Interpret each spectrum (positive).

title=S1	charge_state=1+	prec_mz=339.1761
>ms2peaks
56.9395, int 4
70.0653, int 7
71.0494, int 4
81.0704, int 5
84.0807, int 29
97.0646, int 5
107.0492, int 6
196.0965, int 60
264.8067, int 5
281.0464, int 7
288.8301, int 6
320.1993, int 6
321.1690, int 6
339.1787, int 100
Tentative formulas, best first: C13H27N2O8+ (score 0.86, explains 64%). If right, neutral C13H26N2O8, [M+H]+. Assuming C13H27N2O8+: assigned ions: 196.0965 C10H14NO3+, 107.0492 C7H7O+, 97.0646 C6H9O+, 84.0807 C5H10N+, 81.0704 C6H9+, 71.0494 C4H7O+, 70.0653 C4H8N+. RT 168 s.

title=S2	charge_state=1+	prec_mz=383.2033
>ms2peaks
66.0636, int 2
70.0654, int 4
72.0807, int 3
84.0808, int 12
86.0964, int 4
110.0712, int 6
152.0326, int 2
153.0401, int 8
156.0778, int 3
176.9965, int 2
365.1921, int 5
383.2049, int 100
Mass differences fit H2O to 365.1921. Tentative formulas, best first: C16H27N6O5+ (score 0.53, explains 87%). If right, neutral C16H26N6O5, [M+H]+. Assuming C16H27N6O5+: assigned ions: 365.1921 C16H25N6O4+, 153.0401 C5H5N4O2+, 110.0712 C5H8N3+, 86.0964 C5H12N+, 84.0808 C5H10N+, 72.0807 C4H10N+, 70.0654 C4H8N+. RT 169 s.

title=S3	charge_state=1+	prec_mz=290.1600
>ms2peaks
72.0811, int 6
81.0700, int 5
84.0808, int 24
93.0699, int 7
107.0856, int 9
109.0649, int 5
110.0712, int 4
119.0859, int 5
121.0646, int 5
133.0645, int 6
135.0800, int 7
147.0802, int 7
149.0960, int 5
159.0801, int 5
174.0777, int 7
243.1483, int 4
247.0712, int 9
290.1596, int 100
Tentative composition C14H20N5O2+. This scan alone may not settle the call. RT 167 s.
Fragment ions: 72.0811: C4H10N+ | 81.0700: C6H9+ | 84.0808: C5H10N+ | 93.0699: C7H9+ | 107.0856: C8H11+ | 109.0649: C7H9O+ | 110.0712: C5H8N3+ | 119.0859: C9H11+ | 121.0646: C8H9O+ | 133.0645: C9H9O+ | 135.0800: C9H11O+ | 147.0802: C10H11O+ | 149.0960: C10H13O+ | 159.0801: C11H11O+ | 174.0777: C8H8N5+ | 243.1483: C13H17N5+• | 290.1596: C14H20N5O2+ precursor

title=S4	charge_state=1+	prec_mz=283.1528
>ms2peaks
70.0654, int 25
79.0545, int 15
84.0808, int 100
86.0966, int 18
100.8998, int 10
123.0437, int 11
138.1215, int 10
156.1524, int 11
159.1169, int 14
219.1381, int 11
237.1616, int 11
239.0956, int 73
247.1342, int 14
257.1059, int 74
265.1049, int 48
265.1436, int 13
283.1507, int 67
Mass differences fit CH2O2 + H2O to 219.1381. Low-mass fragments fit 159.1169 C12H15+, 123.0437 C7H7O2+, 86.0966 C5H12N+, 84.0808 C5H10N+, 79.0545 C6H7+, 70.0654 C4H8N+. RT 168 s.

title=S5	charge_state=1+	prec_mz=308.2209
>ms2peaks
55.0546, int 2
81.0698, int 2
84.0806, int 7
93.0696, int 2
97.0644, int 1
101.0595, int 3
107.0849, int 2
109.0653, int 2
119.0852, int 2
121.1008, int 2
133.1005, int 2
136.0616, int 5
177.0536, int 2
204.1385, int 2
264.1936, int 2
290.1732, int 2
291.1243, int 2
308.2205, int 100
Tentative composition C18H30NO3+. RT 168 s.
Fragment ions: 55.0546: C4H7+ | 81.0698: C6H9+ | 84.0806: C5H10N+ | 93.0696: C7H9+ | 97.0644: C6H9O+ | 101.0595: C5H9O2+ | 107.0849: C8H11+ | 109.0653: C7H9O+ | 119.0852: C9H11+ | 121.1008: C9H13+ | 133.1005: C10H13+ | 204.1385: C13H18NO+ | 308.2205: C18H30NO3+ precursor

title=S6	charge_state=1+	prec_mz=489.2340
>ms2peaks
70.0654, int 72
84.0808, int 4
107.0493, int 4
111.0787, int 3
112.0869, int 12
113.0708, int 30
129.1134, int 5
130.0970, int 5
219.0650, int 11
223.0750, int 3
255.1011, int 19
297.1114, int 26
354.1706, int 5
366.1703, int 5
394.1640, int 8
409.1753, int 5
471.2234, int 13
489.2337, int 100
Mass differences fit H2O to 471.2234. Tentative formulas, best first: C24H33N4O7+ (score 0.63, explains 100%). If right, neutral C24H32N4O7, [M+H]+. Assuming C24H33N4O7+: fragment formulas: 471.2234 C24H31N4O6+, 409.1753 C23H25N2O5+, 394.1640 C23H24NO5+, 366.1703 C22H24NO4+, 354.1706 C21H24NO4+, 297.1114 C18H17O4+, 255.1011 C16H15O3+, 219.0650 C12H11O4+, 130.0970 C5H12N3O+, 129.1134 C5H13N4+, 113.0708 C5H9N2O+, 112.0869 C5H10N3+, 107.0493 C7H7O+, 84.0808 C5H10N+, 70.0654 C4H8N+. RT 169 s.

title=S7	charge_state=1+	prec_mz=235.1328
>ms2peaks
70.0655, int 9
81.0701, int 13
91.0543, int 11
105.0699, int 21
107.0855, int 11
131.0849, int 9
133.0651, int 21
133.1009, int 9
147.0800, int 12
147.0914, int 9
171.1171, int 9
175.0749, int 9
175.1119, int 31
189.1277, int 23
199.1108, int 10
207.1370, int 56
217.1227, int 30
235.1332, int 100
Mass differences fit H2O to 217.1227, CO to 207.1370, CH2O2 to 189.1277, C2H4O2 to 175.1119. Low-mass fragments fit 171.1171 C13H15+, 133.1009 C10H13+, 131.0849 C10H11+, 107.0855 C8H11+, 105.0699 C8H9+, 91.0543 C7H7+, 81.0701 C6H9+, 70.0655 C4H8N+. RT 168 s.

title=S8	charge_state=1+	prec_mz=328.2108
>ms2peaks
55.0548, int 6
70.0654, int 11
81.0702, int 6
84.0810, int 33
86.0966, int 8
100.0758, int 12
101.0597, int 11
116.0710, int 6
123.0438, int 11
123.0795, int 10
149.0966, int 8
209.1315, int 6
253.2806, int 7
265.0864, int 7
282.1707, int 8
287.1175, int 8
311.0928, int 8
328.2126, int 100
Tentative composition C17H30NO5+. This scan alone may not settle the call. RT 169 s.
Fragment ions: 55.0548: C4H7+ | 70.0654: C4H8N+ | 81.0702: C6H9+ | 84.0810: C5H10N+ | 86.0966: C5H12N+ | 100.0758: C5H10NO+ | 101.0597: C5H9O2+ | 116.0710: C5H10NO2+ | 123.0438: C7H7O2+ | 123.0795: C8H11O+ | 149.0966: C10H13O+ | 209.1315: C16H17+ | 282.1707: C15H24NO4+ (C2H6O lost) | 328.2126: C17H30NO5+ precursor

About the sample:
Organism or sample type: Mus musculus
Instrument: Q Exactive
Study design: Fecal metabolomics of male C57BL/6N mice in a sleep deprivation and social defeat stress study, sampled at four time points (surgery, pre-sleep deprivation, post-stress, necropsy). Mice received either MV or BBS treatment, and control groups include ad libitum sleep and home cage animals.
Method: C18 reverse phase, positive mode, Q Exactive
Extract: methanol-water (1:1)
Time: pre sleep deprivation
Strain: C57BL/6N
Latitude and longitude as deposited: 42.06 N, 87.67 W
Treatment: MV
Sleep: sleep deprivation
Material: stool
Study: ONR Primary - Stool
Keywords: sleep, GNPS, ONR, Stool, Metabolomics
